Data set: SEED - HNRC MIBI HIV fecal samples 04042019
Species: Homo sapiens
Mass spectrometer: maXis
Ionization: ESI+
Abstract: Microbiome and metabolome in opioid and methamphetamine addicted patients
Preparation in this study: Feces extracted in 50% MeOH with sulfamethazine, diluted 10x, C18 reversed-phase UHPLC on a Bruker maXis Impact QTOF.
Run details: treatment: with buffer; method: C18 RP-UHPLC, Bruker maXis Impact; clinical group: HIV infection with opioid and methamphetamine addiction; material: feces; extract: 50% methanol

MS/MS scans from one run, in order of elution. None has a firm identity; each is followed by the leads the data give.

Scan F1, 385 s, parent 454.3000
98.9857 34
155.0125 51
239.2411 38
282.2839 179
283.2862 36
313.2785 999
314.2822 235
Precursor loses C2H8NO4P to 313.2785. The ion is C21H45NO7P+. Some main peaks are unassigned, so the spectrum may be mixed.

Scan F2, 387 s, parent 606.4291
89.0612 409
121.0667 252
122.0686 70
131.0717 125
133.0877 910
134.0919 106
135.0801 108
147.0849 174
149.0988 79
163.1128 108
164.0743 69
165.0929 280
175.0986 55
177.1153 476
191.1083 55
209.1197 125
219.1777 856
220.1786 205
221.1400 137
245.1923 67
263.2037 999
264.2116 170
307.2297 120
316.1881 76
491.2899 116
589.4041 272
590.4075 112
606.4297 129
Precursor loses NH3 to 589.4041. The ion is C31H60NO10+. This scan alone may not settle the call. (p = 0.92)

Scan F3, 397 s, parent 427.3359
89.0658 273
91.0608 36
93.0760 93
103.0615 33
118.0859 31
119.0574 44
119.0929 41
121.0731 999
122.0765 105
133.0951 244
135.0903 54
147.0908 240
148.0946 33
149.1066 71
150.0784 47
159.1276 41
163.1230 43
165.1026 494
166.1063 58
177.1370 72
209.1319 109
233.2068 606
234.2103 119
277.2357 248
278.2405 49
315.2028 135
Ion formula probably C27H43N2O2+. This scan alone may not settle the call. Some main peaks are unassigned, so the spectrum may be mixed.

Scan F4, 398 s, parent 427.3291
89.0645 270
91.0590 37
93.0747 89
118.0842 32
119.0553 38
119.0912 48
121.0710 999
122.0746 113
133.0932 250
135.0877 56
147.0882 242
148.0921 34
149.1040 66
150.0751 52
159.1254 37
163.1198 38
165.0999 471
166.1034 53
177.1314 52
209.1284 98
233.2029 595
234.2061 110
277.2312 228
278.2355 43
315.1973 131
Ion formula probably C27H43N2O2+. This scan alone may not settle the call. Some main peaks are unassigned, so the spectrum may be mixed.

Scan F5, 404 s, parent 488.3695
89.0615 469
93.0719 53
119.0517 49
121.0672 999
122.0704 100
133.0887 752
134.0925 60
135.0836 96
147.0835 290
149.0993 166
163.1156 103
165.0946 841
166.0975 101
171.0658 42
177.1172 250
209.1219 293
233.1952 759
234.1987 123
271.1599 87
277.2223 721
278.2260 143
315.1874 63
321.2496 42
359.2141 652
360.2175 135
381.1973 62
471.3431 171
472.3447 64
Precursor loses NH3 to 471.3431. Ion formula probably C30H50NO4+. Another ion of the same compound would help confirm this. Some main peaks are unassigned, so the spectrum may be mixed.

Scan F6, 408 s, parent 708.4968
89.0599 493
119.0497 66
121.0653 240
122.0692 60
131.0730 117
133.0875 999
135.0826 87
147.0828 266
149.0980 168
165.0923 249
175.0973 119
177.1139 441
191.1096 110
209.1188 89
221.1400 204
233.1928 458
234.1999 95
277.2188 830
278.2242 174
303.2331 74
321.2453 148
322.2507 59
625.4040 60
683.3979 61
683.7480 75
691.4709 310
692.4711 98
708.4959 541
Precursor loses NH3 to 691.4709. Ion formula probably C36H70NO12+. This scan alone may not settle the call. (p = 0.70).
Candidates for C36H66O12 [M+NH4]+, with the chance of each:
Octoxynol-11, CC(C)(C)CC(C)(C)c1ccc(OCCOCCOCCOCCOCCOCCOCCOCCOCCOCCOCCO)cc1: 32%
CCCCCCCCc1ccc(OCCOCCOCCOCCOCCOCCOCCOCCOCCOCCOCCO)cc1: 7%
something else: 61%

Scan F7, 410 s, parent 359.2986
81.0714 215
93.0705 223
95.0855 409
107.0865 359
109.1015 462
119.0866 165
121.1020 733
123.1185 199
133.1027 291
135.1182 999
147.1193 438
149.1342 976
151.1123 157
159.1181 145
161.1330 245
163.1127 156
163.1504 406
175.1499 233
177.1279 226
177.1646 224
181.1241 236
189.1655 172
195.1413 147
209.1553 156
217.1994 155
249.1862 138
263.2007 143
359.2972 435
[M+H-H2O]+ of C24H40O3; best candidate, uncertain: Lithocholic acid, CC(CCC(=O)O)C1CCC2C3CCC4CC(O)CCC4(C)C3CCC12C. Likely class: Steroids and steroid derivatives. (p = 0.59).
Candidates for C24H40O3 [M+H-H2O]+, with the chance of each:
Lithocholic acid, CC(CCC(=O)O)C1CCC2C3CCC4CC(O)CCC4(C)C3CCC12C: 59%
CC(CCC(=O)O)C1CCC2C3CCC4CCCC(O)C4(C)C3CCC12C: 4%
7alpha-Hydroxy-5beta-cholan-24-oic Acid, CC(CCC(=O)O)C1CCC2C3C(O)CC4CCCCC4(C)C3CCC12C: 3%
something else: 34%

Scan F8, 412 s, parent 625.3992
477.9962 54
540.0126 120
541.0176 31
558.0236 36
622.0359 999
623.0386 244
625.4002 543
Ion formula probably C32H58NaO10+. Another ion of the same compound would help confirm this. Some main peaks are unassigned, so the spectrum may be mixed.
